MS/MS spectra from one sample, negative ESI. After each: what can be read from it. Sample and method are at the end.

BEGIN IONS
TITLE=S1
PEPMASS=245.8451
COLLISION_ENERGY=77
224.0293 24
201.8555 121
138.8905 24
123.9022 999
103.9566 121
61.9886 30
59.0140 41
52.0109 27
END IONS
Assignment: Likely inorganic or metal-containing ion. (p = 0.80). Retention 332 s.

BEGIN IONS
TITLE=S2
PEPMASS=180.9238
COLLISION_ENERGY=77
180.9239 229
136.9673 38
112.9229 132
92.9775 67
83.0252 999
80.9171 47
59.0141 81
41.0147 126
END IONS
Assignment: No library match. No confident formula. Retention 333 s.

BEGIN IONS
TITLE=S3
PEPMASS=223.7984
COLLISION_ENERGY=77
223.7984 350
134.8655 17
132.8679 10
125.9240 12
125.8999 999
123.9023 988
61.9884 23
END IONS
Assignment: Likely inorganic or metal-containing ion. A better scan would help confirm this. (p = 0.78). Retention 334 s.

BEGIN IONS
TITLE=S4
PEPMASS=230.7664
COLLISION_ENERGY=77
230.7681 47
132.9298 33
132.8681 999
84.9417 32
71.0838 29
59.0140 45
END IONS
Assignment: Likely inorganic or metal-containing ion. (p = 0.65). Retention 334 s.

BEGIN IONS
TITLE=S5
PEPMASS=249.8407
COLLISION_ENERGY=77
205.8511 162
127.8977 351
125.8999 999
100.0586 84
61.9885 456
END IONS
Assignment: Likely inorganic or metal-containing ion. (p = 0.80). Retention 334 s.

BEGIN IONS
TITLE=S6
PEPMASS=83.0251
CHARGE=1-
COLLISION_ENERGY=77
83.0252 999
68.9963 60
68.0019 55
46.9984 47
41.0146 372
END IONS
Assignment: Ion C3H3N2O-, likely [M-H]- of C3H4N2O; structure open. (p = 0.78). Retention 335 s.
Peak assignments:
- 83.0252 = C3H3N2O- precursor
- 68.0019 = C2N2O-•
Structure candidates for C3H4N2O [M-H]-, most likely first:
- 1,3-Dihydroimidazol-2-one, O=c1[nH]cc[nH]1 28%
- Cyanoacetamide, N#CCC(N)=O 4%
- not listed 68%

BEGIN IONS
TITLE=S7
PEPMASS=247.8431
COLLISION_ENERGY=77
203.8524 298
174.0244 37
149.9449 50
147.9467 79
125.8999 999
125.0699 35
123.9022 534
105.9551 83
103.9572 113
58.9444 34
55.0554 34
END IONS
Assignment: Likely inorganic or metal-containing ion. (p = 0.80). Retention 335 s.

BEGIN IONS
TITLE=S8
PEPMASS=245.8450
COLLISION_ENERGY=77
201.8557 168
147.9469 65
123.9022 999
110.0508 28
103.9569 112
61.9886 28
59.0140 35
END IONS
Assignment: Likely inorganic or metal-containing ion. (p = 0.80). Retention 336 s.

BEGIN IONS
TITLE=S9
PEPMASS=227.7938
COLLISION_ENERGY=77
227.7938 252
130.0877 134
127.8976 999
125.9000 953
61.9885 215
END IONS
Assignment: Likely inorganic or metal-containing ion. (p = 0.80). Retention 336 s.

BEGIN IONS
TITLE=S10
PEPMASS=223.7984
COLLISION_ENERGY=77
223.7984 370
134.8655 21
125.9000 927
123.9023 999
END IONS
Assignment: Likely inorganic or metal-containing ion. A better scan would help confirm this. (p = 0.78). Retention 337 s.

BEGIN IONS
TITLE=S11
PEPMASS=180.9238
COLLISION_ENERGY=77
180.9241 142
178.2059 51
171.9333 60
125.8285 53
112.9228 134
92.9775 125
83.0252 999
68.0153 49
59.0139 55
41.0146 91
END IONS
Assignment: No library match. No confident formula. Retention 337 s.

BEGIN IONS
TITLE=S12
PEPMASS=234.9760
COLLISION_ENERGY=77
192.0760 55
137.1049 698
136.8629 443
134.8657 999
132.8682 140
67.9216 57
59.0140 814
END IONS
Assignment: Likely inorganic or metal-containing ion. A better scan would help confirm this. (p = 0.78) The spectrum may be mixed. Retention 338 s.

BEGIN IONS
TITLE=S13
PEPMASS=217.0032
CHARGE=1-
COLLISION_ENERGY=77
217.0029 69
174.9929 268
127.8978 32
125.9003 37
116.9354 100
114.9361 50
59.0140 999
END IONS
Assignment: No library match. Tentative formulas, best first: C4H11O6P2- (62% of fragment height). Neutral losses: C2H2O to 174.9929. Retention 338 s.

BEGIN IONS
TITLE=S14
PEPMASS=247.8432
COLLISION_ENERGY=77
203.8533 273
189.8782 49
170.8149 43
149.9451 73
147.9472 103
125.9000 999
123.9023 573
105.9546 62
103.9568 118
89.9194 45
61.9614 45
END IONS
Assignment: Likely inorganic or metal-containing ion. (p = 0.80). Retention 339 s.

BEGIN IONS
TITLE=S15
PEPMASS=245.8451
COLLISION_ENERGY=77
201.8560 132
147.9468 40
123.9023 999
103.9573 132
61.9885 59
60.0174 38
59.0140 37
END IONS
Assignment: Likely inorganic or metal-containing ion. (p = 0.80). Retention 339 s.

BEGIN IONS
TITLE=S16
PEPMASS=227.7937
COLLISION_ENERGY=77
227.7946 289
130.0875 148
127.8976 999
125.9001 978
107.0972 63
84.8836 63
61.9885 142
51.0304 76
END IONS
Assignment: Likely inorganic or metal-containing ion. (p = 0.80). Retention 340 s.

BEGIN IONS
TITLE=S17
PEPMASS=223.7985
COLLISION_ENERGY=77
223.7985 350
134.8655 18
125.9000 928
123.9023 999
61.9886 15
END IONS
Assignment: Likely inorganic or metal-containing ion. (p = 0.80). Retention 340 s.

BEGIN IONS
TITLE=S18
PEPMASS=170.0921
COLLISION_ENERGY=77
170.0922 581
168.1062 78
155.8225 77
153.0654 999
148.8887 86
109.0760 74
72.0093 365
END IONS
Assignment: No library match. No confident formula. Neutral losses: NH3 to 153.0654. Retention 340 s.

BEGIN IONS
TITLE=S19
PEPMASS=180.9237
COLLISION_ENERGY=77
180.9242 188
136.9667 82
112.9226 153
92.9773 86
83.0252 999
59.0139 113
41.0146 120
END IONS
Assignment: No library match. No confident formula. Retention 341 s.

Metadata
MS platform: Thermo Orbitrap Exploris 240
Run type: pooled QC
Sample metadata: material: Bacterial cells
Study: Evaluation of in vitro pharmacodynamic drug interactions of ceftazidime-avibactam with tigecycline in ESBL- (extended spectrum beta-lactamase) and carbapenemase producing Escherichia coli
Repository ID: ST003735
